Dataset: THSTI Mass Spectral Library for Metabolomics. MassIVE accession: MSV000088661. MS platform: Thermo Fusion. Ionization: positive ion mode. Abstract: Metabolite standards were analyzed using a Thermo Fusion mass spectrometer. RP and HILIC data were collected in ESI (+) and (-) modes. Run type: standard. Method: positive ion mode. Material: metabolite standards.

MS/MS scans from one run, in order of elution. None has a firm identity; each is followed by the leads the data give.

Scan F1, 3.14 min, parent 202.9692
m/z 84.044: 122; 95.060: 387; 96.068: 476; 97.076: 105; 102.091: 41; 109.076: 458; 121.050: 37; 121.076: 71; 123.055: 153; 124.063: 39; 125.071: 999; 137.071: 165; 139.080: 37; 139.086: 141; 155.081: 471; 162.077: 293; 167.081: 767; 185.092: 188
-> No annotation.

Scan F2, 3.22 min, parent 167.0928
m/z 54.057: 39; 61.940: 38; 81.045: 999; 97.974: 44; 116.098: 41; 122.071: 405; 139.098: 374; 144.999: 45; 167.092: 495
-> [M+H]+ of C7H10N4O; best candidate, uncertain: 4-amino-5-formamidomethyl-2-methylpyrimidine, Cc1ncc(CNC=O)c(N)n1. Likely class: Diazines. Estimated probability 0.65.
Peak formulas, by exact mass: m/z 81.045 C4H5N2+ (loss of C3H6N2O); m/z 122.071 C6H8N3+ (loss of CH3NO); m/z 139.098 C6H11N4+ (loss of CO); m/z 167.092 C7H11N4O+ precursor
Candidates for C7H10N4O [M+H]+, with the chance of each: 4-amino-5-formamidomethyl-2-methylpyrimidine, Cc1ncc(CNC=O)c(N)n1 (65%); none of these (35%)

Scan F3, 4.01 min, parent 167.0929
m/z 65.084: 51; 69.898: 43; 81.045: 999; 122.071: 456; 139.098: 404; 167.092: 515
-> [M+H]+ of C7H10N4O; best candidate, uncertain: 4-amino-5-formamidomethyl-2-methylpyrimidine, Cc1ncc(CNC=O)c(N)n1. Likely class: Diazines. Estimated probability 0.65.
Peak formulas, by exact mass: m/z 81.045 C4H5N2+ (loss of C3H6N2O); m/z 122.071 C6H8N3+ (loss of CH3NO); m/z 139.098 C6H11N4+ (loss of CO); m/z 167.092 C7H11N4O+ precursor
Candidates for C7H10N4O [M+H]+, with the chance of each: 4-amino-5-formamidomethyl-2-methylpyrimidine, Cc1ncc(CNC=O)c(N)n1 (65%); none of these (35%)

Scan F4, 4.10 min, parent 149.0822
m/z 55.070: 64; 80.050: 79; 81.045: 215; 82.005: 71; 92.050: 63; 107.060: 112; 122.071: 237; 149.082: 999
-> Likely formula C7H8N4 ([M+H]+, ion C7H9N4+). Estimated probability 0.84.
Peak formulas, by exact mass: m/z 80.050 C5H6N+ (loss of C2H3N3); m/z 81.045 C4H5N2+ (loss of C3H4N2); m/z 92.050 C6H6N+ (loss of CH3N3); m/z 107.060 C6H7N2+ (loss of CH2N2); m/z 122.071 C6H8N3+ (loss of HCN); m/z 149.082 C7H9N4+ precursor

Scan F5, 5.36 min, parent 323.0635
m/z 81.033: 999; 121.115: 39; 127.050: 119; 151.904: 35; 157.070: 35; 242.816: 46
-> [M+H]+ of C10H15N2O8P; best candidate, uncertain: Thymidine 5'-monophosphate, Cc1cn(C2CC(O)C(COP(=O)(O)O)O2)c(=O)nc1O. Likely class: Pyrimidine nucleotides. Estimated probability 0.65.
Peak formulas, by exact mass: m/z 81.033 C5H5O+; m/z 127.050 C5H7N2O2+ (loss of C5H9O6P)
Candidates for C10H15N2O8P [M+H]+, with the chance of each: Thymidine 5'-monophosphate, Cc1cn(C2CC(O)C(COP(=O)(O)O)O2)c(=O)nc1O (65%); none of these (35%)

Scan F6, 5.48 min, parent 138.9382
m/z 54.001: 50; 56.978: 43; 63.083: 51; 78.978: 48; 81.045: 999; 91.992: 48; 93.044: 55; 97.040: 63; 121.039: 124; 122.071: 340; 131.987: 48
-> No annotation.

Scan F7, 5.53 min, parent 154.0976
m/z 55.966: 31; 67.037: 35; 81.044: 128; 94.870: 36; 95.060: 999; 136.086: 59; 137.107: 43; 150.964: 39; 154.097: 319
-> [M+H]+ of C7H11N3O; best candidate, uncertain: N-Acetylhistamine, CC(=O)NCCc1c[nH]cn1. Estimated probability 0.53.
Peak formulas, by exact mass: m/z 81.044 C4H5N2+ (loss of C3H7NO); m/z 95.060 C5H7N2+ (loss of C2H5NO); m/z 136.086 C7H10N3+ (loss of H2O); m/z 154.097 C7H12N3O+ precursor
Candidates for C7H11N3O [M+H]+, with the chance of each: N-Acetylhistamine, CC(=O)NCCc1c[nH]cn1 (53%); none of these (47%)

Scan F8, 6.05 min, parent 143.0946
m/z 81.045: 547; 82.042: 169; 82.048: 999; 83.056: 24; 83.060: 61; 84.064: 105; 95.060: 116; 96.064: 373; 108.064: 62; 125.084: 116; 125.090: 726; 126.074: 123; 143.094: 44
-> Losses from the precursor: H2O to 125.084. Small ions: 95.060 C5H7N2+, 83.060 C4H7N2+, 81.045 C4H5N2+.

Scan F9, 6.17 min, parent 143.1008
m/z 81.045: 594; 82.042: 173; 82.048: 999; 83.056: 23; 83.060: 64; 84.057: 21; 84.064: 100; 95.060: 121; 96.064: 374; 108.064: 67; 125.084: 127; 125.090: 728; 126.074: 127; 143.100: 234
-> Composition C6H12N3O+; not identified further. The selected precursor is its M+1 isotope peak.

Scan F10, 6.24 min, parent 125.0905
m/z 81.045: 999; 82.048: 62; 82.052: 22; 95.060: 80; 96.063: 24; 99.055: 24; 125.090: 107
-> Likely formula C6H9N3 ([M+H]+, ion C6H10N3+). The selected precursor is its M+1 isotope peak. Estimated probability 0.88.

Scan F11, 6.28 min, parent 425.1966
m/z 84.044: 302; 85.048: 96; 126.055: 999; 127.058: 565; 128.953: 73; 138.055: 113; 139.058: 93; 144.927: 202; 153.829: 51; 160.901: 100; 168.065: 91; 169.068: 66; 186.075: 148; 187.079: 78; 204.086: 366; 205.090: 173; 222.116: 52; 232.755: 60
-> Likely formula C16H29N3O10 ([M+H]+, ion C16H30N3O10+). Likely class: Organooxygen compounds. The selected precursor is its M+1 isotope peak. Estimated probability 0.86.

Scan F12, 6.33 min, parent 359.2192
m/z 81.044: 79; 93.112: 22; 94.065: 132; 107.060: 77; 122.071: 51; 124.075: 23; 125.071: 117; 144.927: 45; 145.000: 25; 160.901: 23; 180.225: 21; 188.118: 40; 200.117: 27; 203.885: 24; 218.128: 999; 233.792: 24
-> Small ions: 125.071 C6H9N2O+, 122.071 C6H8N3+, 107.060 C6H7N2+, 94.065 C6H8N+, 81.044 C4H5N2+. Ranked ion formulas (unconfirmed): C18H27N6O2+ (67% of fragment height).

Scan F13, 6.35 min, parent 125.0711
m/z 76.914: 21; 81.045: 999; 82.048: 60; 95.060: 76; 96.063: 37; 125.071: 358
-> Likely formula C6H8N2O ([M+H]+, ion C6H9N2O+). Estimated probability 0.78.
Peak formulas, by exact mass: m/z 81.045 C4H5N2+ (loss of C2H4O); m/z 95.060 C5H7N2+ (loss of CH2O); m/z 125.071 C6H9N2O+ precursor

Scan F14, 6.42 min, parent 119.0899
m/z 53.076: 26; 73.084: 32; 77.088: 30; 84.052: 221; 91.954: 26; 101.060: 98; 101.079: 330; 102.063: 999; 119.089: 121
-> Composition C5H12NO2+; not identified further. The selected precursor is its M+1 isotope peak.

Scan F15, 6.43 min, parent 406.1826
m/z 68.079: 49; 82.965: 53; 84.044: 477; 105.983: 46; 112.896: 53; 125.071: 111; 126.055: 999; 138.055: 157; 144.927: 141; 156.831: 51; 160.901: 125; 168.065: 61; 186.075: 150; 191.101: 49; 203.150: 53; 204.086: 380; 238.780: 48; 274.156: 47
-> Likely formula C16H27N3O9 ([M+H]+, ion C16H28N3O9+). Likely class: Organooxygen compounds. Estimated probability 0.85.
Peak formulas, by exact mass: m/z 84.044 C4H6NO+; m/z 125.071 C6H9N2O+; m/z 126.055 C6H8NO2+; m/z 138.055 C7H8NO2+; m/z 168.065 C8H10NO3+; m/z 186.075 C8H12NO4+; m/z 204.086 C8H14NO5+; m/z 274.156 C15H20N3O2+ (loss of CH8O7)

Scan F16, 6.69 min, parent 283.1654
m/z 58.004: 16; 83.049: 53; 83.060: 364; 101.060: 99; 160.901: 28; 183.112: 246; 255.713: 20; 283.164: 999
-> Ion formula probably C14H23N2O4+. Estimated probability 0.62.
Peak formulas, by exact mass: m/z 83.049 C5H7O+; m/z 83.060 C4H7N2+; m/z 101.060 C5H9O2+ (loss of C9H14N2O2); m/z 183.112 C9H15N2O2+ (loss of C5H8O2); m/z 283.164 C14H23N2O4+ precursor
Candidates for C14H23N2O4 [M]+, with the chance of each: Cc1n(CCCCC(=O)O)cc[n+]1CCCCC(=O)O (in silico) (16%); none of these (84%)

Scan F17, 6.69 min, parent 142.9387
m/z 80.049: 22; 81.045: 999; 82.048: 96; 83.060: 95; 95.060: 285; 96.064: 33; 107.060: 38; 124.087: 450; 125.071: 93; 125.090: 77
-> Unassigned.

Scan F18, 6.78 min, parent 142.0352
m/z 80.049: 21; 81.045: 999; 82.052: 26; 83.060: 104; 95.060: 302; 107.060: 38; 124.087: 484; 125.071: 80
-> Unassigned.

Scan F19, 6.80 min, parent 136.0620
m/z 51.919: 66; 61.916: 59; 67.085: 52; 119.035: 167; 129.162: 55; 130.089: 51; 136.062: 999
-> Composition C5H6N5+; not identified further.

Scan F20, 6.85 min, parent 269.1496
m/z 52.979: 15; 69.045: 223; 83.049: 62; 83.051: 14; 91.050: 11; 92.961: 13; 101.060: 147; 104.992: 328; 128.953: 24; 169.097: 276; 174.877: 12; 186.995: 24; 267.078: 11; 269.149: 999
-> Ion formula probably C13H21N2O4+. This spectrum alone may not be enough to confirm it. Estimated probability 0.64.
Peak formulas, by exact mass: m/z 69.045 C3H5N2+; m/z 83.049 C5H7O+ (loss of C8H14N2O3); m/z 101.060 C5H9O2+ (loss of C8H12N2O2); m/z 169.097 C8H13N2O2+ (loss of C5H8O2); m/z 269.149 C13H21N2O4+ precursor

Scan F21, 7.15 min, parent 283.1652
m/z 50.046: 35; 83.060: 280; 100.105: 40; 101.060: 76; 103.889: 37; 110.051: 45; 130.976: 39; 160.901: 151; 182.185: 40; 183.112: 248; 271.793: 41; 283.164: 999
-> Small ions: 101.060 C5H9O2+, 83.060 C4H7N2+.

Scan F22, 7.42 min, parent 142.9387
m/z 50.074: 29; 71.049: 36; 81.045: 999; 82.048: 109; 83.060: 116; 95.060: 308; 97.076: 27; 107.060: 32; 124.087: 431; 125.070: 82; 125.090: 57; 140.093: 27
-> Unknown.

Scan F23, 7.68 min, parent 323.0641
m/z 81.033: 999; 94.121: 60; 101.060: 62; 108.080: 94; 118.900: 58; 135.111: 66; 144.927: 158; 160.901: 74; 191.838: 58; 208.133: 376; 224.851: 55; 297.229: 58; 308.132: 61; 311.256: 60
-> Ion formula probably C10H16N2O8P+. Estimated probability 0.63.
Peak formulas, by exact mass: m/z 81.033 C5H5O+; m/z 101.060 C5H9O2+; m/z 108.080 C7H10N+
Candidates for C10H15N2O8P [M+H]+, with the chance of each: Thymidine 5'-monophosphate, Cc1cn(C2CC(O)C(COP(=O)(O)O)O2)c(=O)nc1O (24%); Cc1cn(C2CC(OP(=O)(O)O)C(CO)O2)c(=O)[nH]c1=O (5%); none of these (71%)

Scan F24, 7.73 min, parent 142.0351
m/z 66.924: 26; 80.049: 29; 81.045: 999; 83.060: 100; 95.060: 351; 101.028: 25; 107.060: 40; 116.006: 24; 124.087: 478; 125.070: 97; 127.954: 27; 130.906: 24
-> Not annotated.

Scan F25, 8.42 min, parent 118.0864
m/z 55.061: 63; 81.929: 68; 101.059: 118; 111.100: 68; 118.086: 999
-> Composition C5H12NO2+; not identified further.
